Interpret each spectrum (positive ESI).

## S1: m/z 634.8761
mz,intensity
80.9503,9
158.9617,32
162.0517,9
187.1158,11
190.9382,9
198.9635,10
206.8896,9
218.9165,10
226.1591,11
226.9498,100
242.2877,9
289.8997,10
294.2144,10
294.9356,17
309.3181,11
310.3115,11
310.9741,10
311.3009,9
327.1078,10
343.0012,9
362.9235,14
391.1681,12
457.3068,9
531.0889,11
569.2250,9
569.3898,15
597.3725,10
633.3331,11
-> Reads as inorganic or metal-containing ion. A better scan would help confirm this. Estimated probability 0.78. Eluted at 13.2 min.

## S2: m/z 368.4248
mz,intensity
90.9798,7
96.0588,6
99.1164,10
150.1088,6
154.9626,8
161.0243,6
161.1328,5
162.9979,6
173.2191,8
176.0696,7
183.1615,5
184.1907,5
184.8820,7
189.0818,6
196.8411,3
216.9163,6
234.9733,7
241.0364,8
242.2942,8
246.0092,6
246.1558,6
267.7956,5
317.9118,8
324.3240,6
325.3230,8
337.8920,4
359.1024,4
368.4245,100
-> Best ion formula, uncertain: C25H54N+. Eluted at 12.7 min.

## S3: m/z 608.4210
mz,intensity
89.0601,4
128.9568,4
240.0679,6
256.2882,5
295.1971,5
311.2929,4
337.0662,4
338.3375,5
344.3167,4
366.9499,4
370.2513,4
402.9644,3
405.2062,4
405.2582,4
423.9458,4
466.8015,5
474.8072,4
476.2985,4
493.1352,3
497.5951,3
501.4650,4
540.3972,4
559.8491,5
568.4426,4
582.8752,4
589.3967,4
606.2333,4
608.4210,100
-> Best ion formula, uncertain: C38H55N3NaO2+. This ion alone may not settle the call. Eluted at 11.8 min.

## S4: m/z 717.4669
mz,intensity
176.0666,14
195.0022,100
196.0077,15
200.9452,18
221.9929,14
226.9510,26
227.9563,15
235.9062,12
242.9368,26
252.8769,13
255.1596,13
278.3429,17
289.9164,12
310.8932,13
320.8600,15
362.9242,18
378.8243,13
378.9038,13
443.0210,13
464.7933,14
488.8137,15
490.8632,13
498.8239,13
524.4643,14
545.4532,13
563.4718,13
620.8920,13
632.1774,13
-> Best ion formula, uncertain: C36H71NaO10P+. Much of the strong signal is not assigned to this ion. Eluted at 13.3 min.

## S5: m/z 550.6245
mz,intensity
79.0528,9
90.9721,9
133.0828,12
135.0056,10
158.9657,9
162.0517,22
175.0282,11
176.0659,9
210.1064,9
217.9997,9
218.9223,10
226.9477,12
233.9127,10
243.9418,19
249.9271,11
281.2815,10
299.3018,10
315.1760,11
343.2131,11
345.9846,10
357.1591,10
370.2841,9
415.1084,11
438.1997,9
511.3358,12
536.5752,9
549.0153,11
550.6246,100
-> Best ion formula, uncertain: C38H80N+. A better scan would help confirm this. Much of the strong signal is not assigned to this ion. Eluted at 11.4 min.

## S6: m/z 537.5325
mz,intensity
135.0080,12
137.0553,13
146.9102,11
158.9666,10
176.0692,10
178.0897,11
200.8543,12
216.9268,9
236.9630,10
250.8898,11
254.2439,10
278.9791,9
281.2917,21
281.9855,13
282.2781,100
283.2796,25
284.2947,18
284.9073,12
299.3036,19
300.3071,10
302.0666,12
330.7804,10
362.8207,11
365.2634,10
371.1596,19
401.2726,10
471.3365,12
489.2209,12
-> Best ion formula, uncertain: C34H69N2O2+. A better scan would help confirm this. Much of the strong signal is not assigned to this ion. Eluted at 11.0 min.

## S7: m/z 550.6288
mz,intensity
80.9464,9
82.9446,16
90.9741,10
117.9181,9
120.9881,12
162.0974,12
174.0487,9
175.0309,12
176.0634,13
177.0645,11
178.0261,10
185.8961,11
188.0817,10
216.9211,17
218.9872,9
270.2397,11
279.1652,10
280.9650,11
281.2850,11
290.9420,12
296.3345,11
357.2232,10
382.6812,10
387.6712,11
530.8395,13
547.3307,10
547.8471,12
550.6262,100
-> Best ion formula, uncertain: C38H80N+. Much of the strong signal is not assigned to this ion. Eluted at 11.9 min.

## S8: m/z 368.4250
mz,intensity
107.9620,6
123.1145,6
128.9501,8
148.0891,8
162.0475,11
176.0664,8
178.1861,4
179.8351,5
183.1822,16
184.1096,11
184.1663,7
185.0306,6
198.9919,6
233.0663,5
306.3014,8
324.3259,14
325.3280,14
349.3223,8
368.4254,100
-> Best ion formula, uncertain: C25H54N+. A better scan would help confirm this. Eluted at 11.6 min.

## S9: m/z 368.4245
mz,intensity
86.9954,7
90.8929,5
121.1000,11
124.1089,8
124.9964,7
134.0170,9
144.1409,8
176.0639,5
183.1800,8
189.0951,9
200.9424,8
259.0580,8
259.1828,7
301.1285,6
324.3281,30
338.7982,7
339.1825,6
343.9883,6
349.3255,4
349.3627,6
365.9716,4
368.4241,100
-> Best ion formula, uncertain: C25H54N+. A better scan would help confirm this. Eluted at 10.6 min.

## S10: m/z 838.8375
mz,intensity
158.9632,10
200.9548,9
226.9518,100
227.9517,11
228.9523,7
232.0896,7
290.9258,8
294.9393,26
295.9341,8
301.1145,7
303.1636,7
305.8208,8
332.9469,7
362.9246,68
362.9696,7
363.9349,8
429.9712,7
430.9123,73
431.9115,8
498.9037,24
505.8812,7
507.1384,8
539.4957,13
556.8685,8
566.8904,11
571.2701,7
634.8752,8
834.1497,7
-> Probably not a sample metabolite as such: salt cluster ion, C12H12O24Na13+. A better scan would help confirm this. Estimated probability 0.70. Eluted at 13.2 min.

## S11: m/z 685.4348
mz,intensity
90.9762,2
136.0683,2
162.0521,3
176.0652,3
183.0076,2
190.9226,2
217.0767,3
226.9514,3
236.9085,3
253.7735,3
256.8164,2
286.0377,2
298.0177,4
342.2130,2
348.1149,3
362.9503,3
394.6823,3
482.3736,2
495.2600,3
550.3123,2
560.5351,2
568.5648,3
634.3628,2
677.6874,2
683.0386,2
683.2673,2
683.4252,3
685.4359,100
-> Best ion formula, uncertain: C42H63NaO4P+. This ion alone may not settle the call. Eluted at 12.9 min.

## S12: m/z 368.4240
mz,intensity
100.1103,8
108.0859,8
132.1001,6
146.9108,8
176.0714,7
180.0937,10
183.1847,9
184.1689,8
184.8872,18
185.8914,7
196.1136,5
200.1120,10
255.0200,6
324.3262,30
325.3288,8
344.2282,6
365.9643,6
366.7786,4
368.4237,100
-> Best ion formula, uncertain: C25H54N+. A better scan would help confirm this. Eluted at 12.1 min.

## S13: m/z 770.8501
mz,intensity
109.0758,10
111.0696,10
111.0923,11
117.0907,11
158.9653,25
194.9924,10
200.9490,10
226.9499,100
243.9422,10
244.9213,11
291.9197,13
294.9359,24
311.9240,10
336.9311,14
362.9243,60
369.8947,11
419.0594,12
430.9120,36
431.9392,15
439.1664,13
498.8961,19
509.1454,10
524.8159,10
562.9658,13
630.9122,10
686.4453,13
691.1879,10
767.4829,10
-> By mass alone: 111.0923 C6H11N2+, 109.0758 C6H9N2+. No confident formula. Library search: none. Eluted at 13.2 min.

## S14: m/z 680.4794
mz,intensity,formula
107.9619,6,
270.9783,6,
312.0404,9,
321.8648,6,
332.3778,7,
341.2064,7,
428.3282,7,
439.1997,12,C26H32O4P+
495.2643,88,C30H40O4P+
496.2676,25,
516.1227,6,
537.3865,7,
551.3280,98,C34H48O4P+
552.3293,30,
552.4315,6,
553.3351,17,
607.3896,100,C38H56O4P+
608.3932,39,
609.3975,21,
611.0292,6,
663.4569,74,C42H64O4P+
663.5473,8,
664.4619,14,
665.4536,9,
677.4174,15,
677.4953,6,
677.5762,6,
678.4227,10,
-> Likely Tris(2,4-di-tert-butylphenyl)phosphate, CC(C)(C)c1ccc(OP(=O)(Oc2ccc(C(C)(C)C)cc2C(C)(C)C)Oc2ccc(C(C)(C)C)cc2C(C)(C)C)c(C(C)(C)C)c1 or a close isomer (C42H63O4P, [M+NH4]+). Likely class: Organic phosphoric acids and derivatives. Estimated probability 0.81. Eluted at 13.0 min.
Chance of each structure for C42H63O4P [M+NH4]+: Tris(2,4-di-tert-butylphenyl)phosphate, CC(C)(C)c1ccc(OP(=O)(Oc2ccc(C(C)(C)C)cc2C(C)(C)C)Oc2ccc(C(C)(C)C)cc2C(C)(C)C)c(C(C)(C)C)c1 (42%) | not listed (58%)

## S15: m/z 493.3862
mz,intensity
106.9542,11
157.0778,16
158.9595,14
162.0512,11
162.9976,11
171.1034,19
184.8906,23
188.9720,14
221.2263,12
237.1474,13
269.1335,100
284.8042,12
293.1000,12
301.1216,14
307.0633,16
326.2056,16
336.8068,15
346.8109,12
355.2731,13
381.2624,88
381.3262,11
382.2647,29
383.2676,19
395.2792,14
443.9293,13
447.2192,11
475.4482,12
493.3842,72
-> Best ion formula, uncertain: C28H54NaO5+. A better scan would help confirm this. Eluted at 11.4 min.

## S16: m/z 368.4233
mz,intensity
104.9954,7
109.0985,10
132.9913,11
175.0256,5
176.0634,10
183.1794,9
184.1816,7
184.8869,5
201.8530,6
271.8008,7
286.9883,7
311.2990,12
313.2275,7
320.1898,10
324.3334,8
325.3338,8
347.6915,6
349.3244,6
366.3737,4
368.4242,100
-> Best ion formula, uncertain: C25H54N+. A better scan would help confirm this. Eluted at 11.1 min.

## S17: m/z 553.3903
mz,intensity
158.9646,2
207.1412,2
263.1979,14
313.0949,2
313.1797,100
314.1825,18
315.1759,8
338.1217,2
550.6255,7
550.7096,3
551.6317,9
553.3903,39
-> Best ion formula, uncertain: C30H58NaO5S+. Estimated probability 0.71. Eluted at 10.9 min.
Chance of each structure for C30H58O5S [M+Na]+: Didodecyl 3,3'-sulphinylbispropionate, CCCCCCCCCCCCOC(=O)CC[S+]([O-])CCC(=O)OCCCCCCCCCCCC (37%) | not listed (63%)

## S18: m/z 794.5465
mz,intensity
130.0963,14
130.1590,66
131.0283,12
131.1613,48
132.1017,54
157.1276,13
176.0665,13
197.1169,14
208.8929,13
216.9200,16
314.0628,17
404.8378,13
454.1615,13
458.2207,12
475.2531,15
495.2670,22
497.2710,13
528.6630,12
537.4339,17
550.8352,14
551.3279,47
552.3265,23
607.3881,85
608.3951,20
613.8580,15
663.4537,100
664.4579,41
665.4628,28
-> By mass alone: 130.1590 C8H20N+, 130.0963 C5H12N3O+. No confident formula. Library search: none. Eluted at 13.0 min.

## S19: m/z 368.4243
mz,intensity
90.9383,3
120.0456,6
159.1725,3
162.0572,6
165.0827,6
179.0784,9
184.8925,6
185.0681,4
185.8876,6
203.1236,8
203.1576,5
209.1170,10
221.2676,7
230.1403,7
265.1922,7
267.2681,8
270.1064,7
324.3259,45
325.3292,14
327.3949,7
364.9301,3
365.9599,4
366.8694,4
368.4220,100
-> Best ion formula, uncertain: C25H54N+. A better scan would help confirm this. Eluted at 13.2 min.

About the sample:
Sample origin: Staphylococcus aureus
Acquired on: maXis
Preparation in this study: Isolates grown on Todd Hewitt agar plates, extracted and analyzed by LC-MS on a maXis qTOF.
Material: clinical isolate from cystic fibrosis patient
Medium: Todd Hewitt agar
Project: CF Strains Todd Hewitt Agar
MassIVE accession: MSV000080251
